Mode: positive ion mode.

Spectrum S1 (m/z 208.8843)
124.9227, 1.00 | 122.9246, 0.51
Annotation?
Reads as inorganic or metal-containing ion. A better scan would help confirm this. Elutes at 7.0 min. CE 30.

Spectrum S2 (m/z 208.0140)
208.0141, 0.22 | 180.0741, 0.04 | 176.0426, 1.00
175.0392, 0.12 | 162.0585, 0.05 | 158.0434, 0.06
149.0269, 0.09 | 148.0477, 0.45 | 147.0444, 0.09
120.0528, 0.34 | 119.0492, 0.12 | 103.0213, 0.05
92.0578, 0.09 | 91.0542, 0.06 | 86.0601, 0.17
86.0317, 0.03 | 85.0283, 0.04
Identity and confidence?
Small ions: 91.0542 C7H7+. No formula scored well. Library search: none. Elutes at 7.1 min. CE 30.

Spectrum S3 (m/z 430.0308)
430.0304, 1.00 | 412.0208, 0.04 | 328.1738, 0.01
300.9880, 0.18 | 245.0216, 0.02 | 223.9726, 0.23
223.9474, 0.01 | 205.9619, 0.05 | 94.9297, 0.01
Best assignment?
Reads as inorganic or metal-containing ion. Elutes at 7.1 min. CE 30.

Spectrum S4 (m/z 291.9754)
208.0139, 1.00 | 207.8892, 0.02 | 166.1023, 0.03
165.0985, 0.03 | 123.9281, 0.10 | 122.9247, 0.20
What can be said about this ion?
Reads as inorganic or metal-containing ion. A better scan would help confirm this. Elutes at 7.1 min. CE 30.

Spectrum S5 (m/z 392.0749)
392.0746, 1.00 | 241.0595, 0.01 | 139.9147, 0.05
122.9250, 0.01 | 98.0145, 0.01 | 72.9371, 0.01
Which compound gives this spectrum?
The ion is C16H19KNO8+. This ion alone may not settle the call. Elutes at 7.1 min. CE 30.

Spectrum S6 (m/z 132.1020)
126.7048, 0.02 | 86.0965, 1.00 C5H12N+ loss of CH2O2 | 69.0700, 0.11 C5H9+ loss of CH5NO2
Best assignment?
Ion C6H14NO2+, likely [M+H]+ of C6H13NO2; structure open. Class: Carboxylic acids and derivatives. Elutes at 7.1 min. CE 30.
Structure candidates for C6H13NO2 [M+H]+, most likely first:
- Isoleucine, CCC(C)C(N)C(=O)O (0.30)
- Leucine, CC(C)CC(N)C(=O)O (0.13)
- Norleucine, CCCCC(N)C(=O)O (0.04)
- none of these (0.53)

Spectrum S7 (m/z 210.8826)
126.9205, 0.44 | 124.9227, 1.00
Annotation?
Reads as inorganic or metal-containing ion. A better scan would help confirm this. Elutes at 7.0 min. CE 30.

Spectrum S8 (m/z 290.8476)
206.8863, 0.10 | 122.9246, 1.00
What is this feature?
Reads as inorganic or metal-containing ion. A better scan would help confirm this. Elutes at 7.0 min. CE 30.

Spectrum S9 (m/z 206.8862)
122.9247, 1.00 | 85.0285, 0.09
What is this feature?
Reads as inorganic or metal-containing ion. A better scan would help confirm this. Elutes at 7.0 min. CE 30.

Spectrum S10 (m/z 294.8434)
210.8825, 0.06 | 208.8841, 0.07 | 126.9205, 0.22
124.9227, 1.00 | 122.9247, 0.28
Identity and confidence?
Reads as inorganic or metal-containing ion. Elutes at 7.0 min. CE 30.

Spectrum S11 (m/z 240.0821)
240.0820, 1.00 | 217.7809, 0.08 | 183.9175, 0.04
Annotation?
The ion is C10H19KNOS+. This ion alone may not settle the call. Elutes at 7.0 min. CE 30.

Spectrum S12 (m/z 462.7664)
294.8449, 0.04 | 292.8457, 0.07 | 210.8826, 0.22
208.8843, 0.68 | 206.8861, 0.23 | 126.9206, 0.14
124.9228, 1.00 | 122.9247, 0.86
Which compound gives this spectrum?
Reads as inorganic or metal-containing ion. Elutes at 7.0 min. CE 30.

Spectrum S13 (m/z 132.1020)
132.1020, 0.05 C6H14NO2+ precursor | 86.0966, 1.00 C5H12N+ loss of CH2O2 | 69.0700, 0.09 C5H9+ loss of CH5NO2
Annotation?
Ion C6H14NO2+, likely [M+H]+ of C6H13NO2; structure open. Class: Carboxylic acids and derivatives. Elutes at 7.0 min. CE 30.
Structure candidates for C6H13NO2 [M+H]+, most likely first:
- Leucine, CC(C)CC(N)C(=O)O (0.36)
- Norleucine, CCCCC(N)C(=O)O (0.05)
- Isoleucine, CCC(C)C(N)C(=O)O (0.03)
- none of these (0.56)

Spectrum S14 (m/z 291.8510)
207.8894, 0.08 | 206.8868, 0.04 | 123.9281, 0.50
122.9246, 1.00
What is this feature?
Reads as inorganic or metal-containing ion. Elutes at 7.0 min. CE 30.

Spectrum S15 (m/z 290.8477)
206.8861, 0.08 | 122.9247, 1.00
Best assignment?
Reads as inorganic or metal-containing ion. A better scan would help confirm this. Elutes at 7.1 min. CE 30.

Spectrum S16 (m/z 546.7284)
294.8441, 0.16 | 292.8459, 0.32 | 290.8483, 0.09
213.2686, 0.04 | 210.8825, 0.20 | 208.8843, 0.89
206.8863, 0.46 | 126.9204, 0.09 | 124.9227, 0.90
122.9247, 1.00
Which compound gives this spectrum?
Reads as inorganic or metal-containing ion. Elutes at 7.0 min. CE 30.

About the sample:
Source: Arabidopsis thaliana
Mass spectrometer: Thermo Q Exactive HF hybrid Orbitrap
Sample: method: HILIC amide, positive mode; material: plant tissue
Title: Arabidopsis Nit1 knockout metabolomics
